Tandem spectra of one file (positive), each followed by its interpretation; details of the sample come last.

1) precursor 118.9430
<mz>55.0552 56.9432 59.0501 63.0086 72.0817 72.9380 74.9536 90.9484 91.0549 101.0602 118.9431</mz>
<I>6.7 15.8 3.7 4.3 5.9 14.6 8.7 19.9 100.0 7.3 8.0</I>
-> Likely iron adduct ion: FeCH3O3+. Estimated probability 0.97. RT = 8.9 min

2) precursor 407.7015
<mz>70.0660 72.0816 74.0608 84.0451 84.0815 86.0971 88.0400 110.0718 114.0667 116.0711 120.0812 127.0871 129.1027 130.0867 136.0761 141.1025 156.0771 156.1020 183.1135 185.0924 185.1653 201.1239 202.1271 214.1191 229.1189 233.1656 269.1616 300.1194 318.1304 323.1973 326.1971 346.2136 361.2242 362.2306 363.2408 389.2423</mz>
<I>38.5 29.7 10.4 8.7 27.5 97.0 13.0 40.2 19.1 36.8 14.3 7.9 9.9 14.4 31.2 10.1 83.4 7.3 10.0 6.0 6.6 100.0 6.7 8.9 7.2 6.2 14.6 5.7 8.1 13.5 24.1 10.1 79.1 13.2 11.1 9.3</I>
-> Fragments with one fitting formula: 156.0771 C6H10N3O2+, 120.0812 C8H10N+, 116.0711 C5H10NO2+, 88.0400 C3H6NO2+, 86.0971 C5H12N+, 84.0815 C5H10N+, 84.0451 C4H6NO+, 74.0608 C3H8NO+, 72.0816 C4H10N+, 70.0660 C4H8N+. Commonly read as 86.0971 (leucine or isoleucine immonium), 84.0815 (lysine or pipecolate immonium), 70.0660 (proline immonium), though other structures fit. RT = 8.9 min

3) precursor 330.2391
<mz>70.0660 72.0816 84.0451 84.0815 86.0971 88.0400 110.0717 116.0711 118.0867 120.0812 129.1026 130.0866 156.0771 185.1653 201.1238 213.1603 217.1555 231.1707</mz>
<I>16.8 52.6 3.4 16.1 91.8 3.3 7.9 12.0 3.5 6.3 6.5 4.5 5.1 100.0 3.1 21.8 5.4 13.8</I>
<annotation>"C4H8N+" "C4H10N+" "" "C5H10N+" "C5H12N+" "" "C5H8N3+" "C5H10NO2+" "" "C8H10N+" "C6H13N2O+" "C6H12NO2+" "C6H10N3O2+" "C10H21N2O+" "" "C11H21N2O2+" "C10H21N2O3+" "C11H23N2O3+"</annotation>
-> C16H32N3O4+; most likely C16H31N3O4 as [M+H]+. No structure assigned. Estimated probability 0.98. RT = 8.9 min.
Structure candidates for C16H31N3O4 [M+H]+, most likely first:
Leu-Val-Val, CC(C)CC(N)C(=O)NC(C(=O)NC(C(=O)O)C(C)C)C(C)C (0.11)
Ile-Val-Val, CCC(C)C(N)C(=O)NC(C(=O)NC(C(=O)O)C(C)C)C(C)C (0.05)
Val-Ile-Val, CCC(C)C(NC(=O)C(N)C(C)C)C(=O)NC(C(=O)O)C(C)C (0.05)
Val-Leu-Val, CC(C)CC(NC(=O)C(N)C(C)C)C(=O)NC(C(=O)O)C(C)C (0.03)
none of these (0.76)

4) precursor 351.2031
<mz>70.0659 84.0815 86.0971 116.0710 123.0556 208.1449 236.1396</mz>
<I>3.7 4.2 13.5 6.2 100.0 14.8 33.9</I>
<annotation>"" "C5H10N+" "C5H12N+" "C5H10NO2+" "C6H7N2O+" "C11H18N3O+" "C12H18N3O2+"</annotation>
-> C17H27N4O4+; most likely C17H26N4O4 as [M+H]+. No structure assigned. Estimated probability 0.79. RT = 8.9 min

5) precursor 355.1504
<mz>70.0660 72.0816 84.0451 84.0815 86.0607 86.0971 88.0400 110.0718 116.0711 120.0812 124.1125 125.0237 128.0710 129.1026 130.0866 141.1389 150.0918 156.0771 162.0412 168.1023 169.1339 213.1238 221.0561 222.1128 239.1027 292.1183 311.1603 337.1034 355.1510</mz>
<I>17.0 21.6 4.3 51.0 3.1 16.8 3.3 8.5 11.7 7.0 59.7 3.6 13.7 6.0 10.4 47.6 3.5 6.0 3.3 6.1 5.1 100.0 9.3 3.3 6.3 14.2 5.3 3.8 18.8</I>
<annotation>"C4H8N+" "C4H10N+" "C4H6NO+" "C5H10N+" "" "C5H12N+" "" "" "C5H10NO2+" "C8H10N+" "C8H14N+" "" "C6H10NO2+" "C6H13N2O+" "C6H12NO2+" "C8H17N2+" "" "" "" "C9H14NO2+" "C9H17N2O+" "C10H17N2O3+" "C10H9N2O4+" "" "C11H15N2O4+" "C15H18NO5+" "C15H23N2O5+" "" "C16H23N2O7+ (precursor)"</annotation>
-> Ion formula probably C16H23N2O7+. Another ion of the same compound would help confirm this. Estimated probability 0.59. RT = 8.9 min

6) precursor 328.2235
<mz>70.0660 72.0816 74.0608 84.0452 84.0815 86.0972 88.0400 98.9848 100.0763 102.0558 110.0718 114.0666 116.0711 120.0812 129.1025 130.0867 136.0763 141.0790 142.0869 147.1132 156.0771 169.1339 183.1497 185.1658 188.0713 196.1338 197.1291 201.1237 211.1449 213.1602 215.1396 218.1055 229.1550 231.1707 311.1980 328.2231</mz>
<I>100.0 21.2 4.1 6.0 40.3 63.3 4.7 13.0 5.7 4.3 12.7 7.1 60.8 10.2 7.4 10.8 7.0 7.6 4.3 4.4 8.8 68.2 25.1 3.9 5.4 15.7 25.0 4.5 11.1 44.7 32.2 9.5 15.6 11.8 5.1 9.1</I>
<annotation>"C4H8N+" "C4H10N+" "C3H8NO+" "C4H6NO+" "C5H10N+" "C5H12N+" "C3H6NO2+" "" "C5H10NO+" "C4H8NO2+" "C5H8N3+" "C4H8N3O+" "C5H10NO2+" "C8H10N+" "C6H13N2O+" "C6H12NO2+" "C8H10NO+" "" "C7H12NO2+" "C6H15N2O2+" "C6H10N3O2+" "C9H17N2O+" "C10H19N2O+" "" "" "C11H18NO2+" "C10H17N2O2+" "C9H17N2O3+" "C11H19N2O2+" "C11H21N2O2+" "C10H19N2O3+" "" "C11H21N2O3+" "C11H23N2O3+" "C16H27N2O4+" "C16H30N3O4+ (precursor)"</annotation>
-> [M+H]+ of C16H29N3O4; a weak lead is Leu-Val-Pro, CC(C)CC(N)C(=O)NC(C(=O)N1CCCC1C(=O)O)C(C)C or something close to it. Estimated probability 0.51. RT = 8.9 min.
Structure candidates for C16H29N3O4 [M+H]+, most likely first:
Ile-Val-Pro, CCC(C)C(N)C(=O)NC(C(=O)N1CCCC1C(=O)O)C(C)C (0.14)
Leu-Val-Pro, CC(C)CC(N)C(=O)NC(C(=O)N1CCCC1C(=O)O)C(C)C (0.06)
Val-Ile-Pro, CCC(C)C(NC(=O)C(N)C(C)C)C(=O)N1CCCC1C(=O)O (0.06)
none of these (0.74)

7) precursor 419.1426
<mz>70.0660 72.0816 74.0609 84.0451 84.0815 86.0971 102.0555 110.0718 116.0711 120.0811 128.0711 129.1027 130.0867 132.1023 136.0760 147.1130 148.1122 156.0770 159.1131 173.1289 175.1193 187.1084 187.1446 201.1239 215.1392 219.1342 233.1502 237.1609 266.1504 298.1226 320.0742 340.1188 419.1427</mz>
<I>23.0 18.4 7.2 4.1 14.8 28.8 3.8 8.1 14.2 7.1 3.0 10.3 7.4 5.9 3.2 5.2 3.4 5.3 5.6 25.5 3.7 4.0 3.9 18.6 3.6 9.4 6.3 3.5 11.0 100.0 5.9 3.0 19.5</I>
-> Candidate ion formulas, none certain: C16H27N4O5S2+ (score 0.09, explains 100%). Fragments with one fitting formula: 156.0770 C6H10N3O2+, 147.1130 C6H15N2O2+, 120.0811 C8H10N+, 116.0711 C5H10NO2+, 86.0971 C5H12N+, 84.0815 C5H10N+, 74.0609 C3H8NO+, 72.0816 C4H10N+, 70.0660 C4H8N+. Commonly read as 86.0971 (leucine or isoleucine immonium), 70.0660 (proline immonium), though other structures fit. RT = 8.9 min

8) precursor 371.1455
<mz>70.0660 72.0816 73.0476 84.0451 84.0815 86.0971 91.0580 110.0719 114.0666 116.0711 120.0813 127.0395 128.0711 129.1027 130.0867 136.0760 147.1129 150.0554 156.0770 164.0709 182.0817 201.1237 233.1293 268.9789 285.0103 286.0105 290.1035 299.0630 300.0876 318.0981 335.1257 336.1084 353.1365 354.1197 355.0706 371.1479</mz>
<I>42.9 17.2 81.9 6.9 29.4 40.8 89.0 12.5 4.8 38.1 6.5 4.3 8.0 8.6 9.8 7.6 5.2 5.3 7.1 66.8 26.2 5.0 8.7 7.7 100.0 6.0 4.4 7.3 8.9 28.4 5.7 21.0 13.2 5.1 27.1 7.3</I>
<annotation>"C4H8N+" "C4H10N+" "" "C4H6NO+" "C5H10N+" "C5H12N+" "" "" "" "C5H10NO2+" "C8H10N+" "C6H7O3+" "C6H10NO2+" "C6H13N2O+" "C6H12NO2+" "C8H10NO+" "C6H15N2O2+" "C8H8NO2+" "" "C9H10NO2+" "C9H12NO3+" "C9H17N2O3+" "C13H17N2O2+" "" "" "" "C15H16NO5+" "" "C16H14NO5+" "C16H16NO6+" "C16H19N2O6+" "C16H18NO7+" "C16H21N2O7+" "C16H20NO8+" "" "C16H23N2O8+ (precursor)"</annotation>
-> Ion formula probably C16H23N2O8+. Another ion of the same compound would help confirm this. Estimated probability 0.87. RT = 8.9 min

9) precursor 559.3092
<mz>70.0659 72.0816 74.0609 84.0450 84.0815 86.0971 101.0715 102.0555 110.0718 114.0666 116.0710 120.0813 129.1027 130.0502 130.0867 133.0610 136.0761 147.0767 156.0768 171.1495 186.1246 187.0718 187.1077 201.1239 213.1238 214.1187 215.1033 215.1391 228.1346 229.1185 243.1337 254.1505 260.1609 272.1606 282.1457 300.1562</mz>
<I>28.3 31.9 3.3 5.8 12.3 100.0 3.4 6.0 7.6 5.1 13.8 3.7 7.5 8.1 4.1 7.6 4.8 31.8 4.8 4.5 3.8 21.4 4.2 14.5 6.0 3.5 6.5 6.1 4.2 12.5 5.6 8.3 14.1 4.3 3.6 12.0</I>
<annotation>"C4H8N+" "C4H10N+" "" "C4H6NO+" "C5H10N+" "C5H12N+" "" "C4H8NO2+" "C5H8N3+" "C4H8N3O+" "C5H10NO2+" "" "C6H13N2O+" "C5H8NO3+" "C6H12NO2+" "C4H9N2O3+" "C8H10NO+" "C5H11N2O3+" "C6H10N3O2+" "C9H19N2O+" "" "C7H11N2O4+" "C8H15N2O3+" "C9H17N2O3+" "C10H17N2O3+" "" "C9H15N2O4+" "C10H19N2O3+" "C10H18N3O3+" "C10H17N2O4+" "" "C12H20N3O3+" "C11H22N3O4+" "C12H22N3O4+" "" "C13H22N3O5+"</annotation>
-> Ion formula probably C24H43N6O9+. Another ion of the same compound would help confirm this. Estimated probability 0.66. RT = 8.9 min

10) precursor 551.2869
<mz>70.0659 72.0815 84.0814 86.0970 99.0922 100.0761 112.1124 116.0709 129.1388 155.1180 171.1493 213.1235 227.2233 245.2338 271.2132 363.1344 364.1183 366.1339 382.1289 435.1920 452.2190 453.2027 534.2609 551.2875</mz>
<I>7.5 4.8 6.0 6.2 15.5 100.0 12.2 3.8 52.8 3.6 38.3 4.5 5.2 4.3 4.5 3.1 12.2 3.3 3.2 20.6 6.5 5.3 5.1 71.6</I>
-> Candidate ion formulas, none certain: C30H39N4O6+ (score 0.47, explains 100%). Fragments with one fitting formula: 129.1388 C7H17N2+, 112.1124 C7H14N+, 99.0922 C5H11N2+, 86.0970 C5H12N+, 84.0814 C5H10N+, 70.0659 C4H8N+. RT = 8.9 min

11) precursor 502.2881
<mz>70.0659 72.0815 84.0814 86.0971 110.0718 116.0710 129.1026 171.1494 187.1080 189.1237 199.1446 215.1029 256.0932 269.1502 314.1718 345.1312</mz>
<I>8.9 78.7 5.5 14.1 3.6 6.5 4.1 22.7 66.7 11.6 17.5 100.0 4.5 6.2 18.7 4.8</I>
<annotation>"C4H8N+" "C4H10N+" "C5H10N+" "C5H12N+" "" "C5H10NO2+" "C6H13N2O+" "C9H19N2O+" "C8H15N2O3+" "C8H17N2O3+" "C10H19N2O2+" "C9H15N2O4+" "C10H14N3O5+" "C13H21N2O4+" "C14H24N3O5+" "C14H21N2O8+"</annotation>
-> C22H40N5O8+; most likely C22H39N5O8 as [M+H]+. No structure assigned. A better scan would help confirm this. Estimated probability 0.70. RT = 8.9 min

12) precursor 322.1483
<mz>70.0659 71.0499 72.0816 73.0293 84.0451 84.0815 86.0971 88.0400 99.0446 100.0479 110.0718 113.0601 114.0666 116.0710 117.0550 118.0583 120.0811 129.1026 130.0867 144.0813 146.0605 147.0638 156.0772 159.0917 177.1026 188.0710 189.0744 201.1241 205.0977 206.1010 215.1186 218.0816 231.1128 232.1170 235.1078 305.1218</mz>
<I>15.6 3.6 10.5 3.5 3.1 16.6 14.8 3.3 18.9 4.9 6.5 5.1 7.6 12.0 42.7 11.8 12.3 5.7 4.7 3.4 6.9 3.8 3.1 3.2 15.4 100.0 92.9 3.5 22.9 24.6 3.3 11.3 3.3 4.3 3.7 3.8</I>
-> C16H21N2O5+; most likely C16H20N2O5 as [M+H]+. No structure assigned. The selected precursor is its M+1 isotope peak. Estimated probability 0.77. RT = 8.9 min

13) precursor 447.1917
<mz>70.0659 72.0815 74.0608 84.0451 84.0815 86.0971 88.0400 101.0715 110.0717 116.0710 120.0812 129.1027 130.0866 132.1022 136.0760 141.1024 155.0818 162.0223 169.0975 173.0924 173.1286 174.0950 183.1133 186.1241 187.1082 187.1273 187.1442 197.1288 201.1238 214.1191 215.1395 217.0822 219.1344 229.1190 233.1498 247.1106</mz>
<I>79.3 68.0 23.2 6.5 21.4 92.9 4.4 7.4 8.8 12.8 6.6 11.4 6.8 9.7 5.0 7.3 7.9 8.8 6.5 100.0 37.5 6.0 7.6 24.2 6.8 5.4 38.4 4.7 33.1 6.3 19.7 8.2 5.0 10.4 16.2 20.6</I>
<annotation>"C4H8N+" "C4H10N+" "C3H8NO+" "C4H6NO+" "C5H10N+" "C5H12N+" "C3H6NO2+" "C4H9N2O+" "C5H8N3+" "C5H10NO2+" "C8H10N+" "C6H13N2O+" "C6H12NO2+" "C6H14NO2+" "C8H10NO+" "C7H13N2O+" "C7H11N2O2+" "C5H8NO3S+" "C8H13N2O2+" "C7H13N2O3+" "C8H17N2O2+" "" "C9H15N2O2+" "C8H16N3O2+" "C8H15N2O3+" "" "C9H19N2O2+" "C10H17N2O2+" "C9H17N2O3+" "C9H16N3O3+" "C10H19N2O3+" "C8H13N2O5+" "C9H19N2O4+" "C10H17N2O4+" "C10H21N2O4+" ""</annotation>
-> Ion formula probably C18H31N4O7S+. Estimated probability 0.51. RT = 8.9 min

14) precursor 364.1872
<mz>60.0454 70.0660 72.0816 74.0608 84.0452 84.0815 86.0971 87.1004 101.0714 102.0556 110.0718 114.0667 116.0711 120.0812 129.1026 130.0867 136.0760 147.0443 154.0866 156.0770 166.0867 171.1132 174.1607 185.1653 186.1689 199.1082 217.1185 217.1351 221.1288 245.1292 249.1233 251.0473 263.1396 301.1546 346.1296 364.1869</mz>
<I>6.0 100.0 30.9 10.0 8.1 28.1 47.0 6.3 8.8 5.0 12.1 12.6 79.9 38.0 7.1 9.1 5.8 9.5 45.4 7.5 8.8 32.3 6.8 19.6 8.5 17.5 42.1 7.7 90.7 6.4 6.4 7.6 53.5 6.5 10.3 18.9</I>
<annotation>"C2H6NO+" "C4H8N+" "C4H10N+" "C3H8NO+" "C4H6NO+" "C5H10N+" "C5H12N+" "" "C4H9N2O+" "C4H8NO2+" "C5H8N3+" "C4H8N3O+" "C5H10NO2+" "C8H10N+" "C6H13N2O+" "C6H12NO2+" "C8H10NO+" "C9H7O2+" "C8H12NO2+" "C6H10N3O2+" "C9H12NO2+" "C8H15N2O2+" "C8H20N3O+" "C10H21N2O+" "" "C9H15N2O3+" "C9H17N2O4+" "C13H17N2O+" "C12H17N2O2+" "C14H17N2O2+" "C13H17N2O3+" "" "C14H19N2O3+" "C17H21N2O3+" "" "C18H26N3O5+ (precursor)"</annotation>
-> [M+H]+ of C18H25N3O5; a weak lead is Thr-Phe-Pro, CC(O)C(N)C(=O)NC(Cc1ccccc1)C(=O)N1CCCC1C(=O)O or something close to it. Estimated probability 0.52. RT = 8.9 min.
Structure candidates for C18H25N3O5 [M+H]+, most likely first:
Thr-Phe-Pro, CC(O)C(N)C(=O)NC(Cc1ccccc1)C(=O)N1CCCC1C(=O)O (0.41)
Pro-Thr-Phe, CC(O)C(NC(=O)C1CCCN1)C(=O)NC(Cc1ccccc1)C(=O)O (0.04)
Phe-Thr-Pro, CC(O)C(NC(=O)C(N)Cc1ccccc1)C(=O)N1CCCC1C(=O)O (0.03)
none of these (0.52)

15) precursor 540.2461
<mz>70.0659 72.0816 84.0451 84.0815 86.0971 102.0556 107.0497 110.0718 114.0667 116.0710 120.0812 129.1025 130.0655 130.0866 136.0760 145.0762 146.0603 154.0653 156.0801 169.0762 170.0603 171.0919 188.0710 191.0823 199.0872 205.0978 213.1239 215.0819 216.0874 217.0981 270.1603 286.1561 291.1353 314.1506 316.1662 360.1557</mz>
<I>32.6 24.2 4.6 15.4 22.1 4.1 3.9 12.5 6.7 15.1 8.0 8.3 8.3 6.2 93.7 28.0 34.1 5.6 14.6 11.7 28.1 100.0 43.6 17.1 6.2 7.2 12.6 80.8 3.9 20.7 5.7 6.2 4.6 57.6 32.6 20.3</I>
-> Fragments with one fitting formula: 171.0919 C11H11N2+, 145.0762 C9H9N2+, 130.0655 C9H8N+, 120.0812 C8H10N+, 116.0710 C5H10NO2+, 86.0971 C5H12N+, 84.0815 C5H10N+, 72.0816 C4H10N+, 70.0659 C4H8N+. Commonly read as 86.0971 (leucine or isoleucine immonium), 84.0815 (lysine or pipecolate immonium), 70.0659 (proline immonium), though other structures fit. RT = 8.9 min

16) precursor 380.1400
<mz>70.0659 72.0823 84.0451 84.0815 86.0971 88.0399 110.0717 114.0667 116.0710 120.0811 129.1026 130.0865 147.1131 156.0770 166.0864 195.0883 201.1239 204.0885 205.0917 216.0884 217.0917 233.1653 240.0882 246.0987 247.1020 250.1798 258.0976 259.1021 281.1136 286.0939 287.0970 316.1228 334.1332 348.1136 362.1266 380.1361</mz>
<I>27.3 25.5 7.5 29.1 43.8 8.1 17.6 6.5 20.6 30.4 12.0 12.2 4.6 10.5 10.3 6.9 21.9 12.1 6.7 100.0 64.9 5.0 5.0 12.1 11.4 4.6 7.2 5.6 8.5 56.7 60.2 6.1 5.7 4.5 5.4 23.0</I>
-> Ion formula probably C15H19N6O6+. The selected precursor is its M+1 isotope peak. Estimated probability 0.73. RT = 8.9 min

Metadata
Source: Mus musculus
MS platform: Q-Exactive
Study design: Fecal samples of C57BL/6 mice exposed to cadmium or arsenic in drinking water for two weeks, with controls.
Method: nanoLC Q-Exactive positive DDA
Material: feces
Medium: drinking water
Time: 2 weeks exposure
Strain: C57BL/6
Data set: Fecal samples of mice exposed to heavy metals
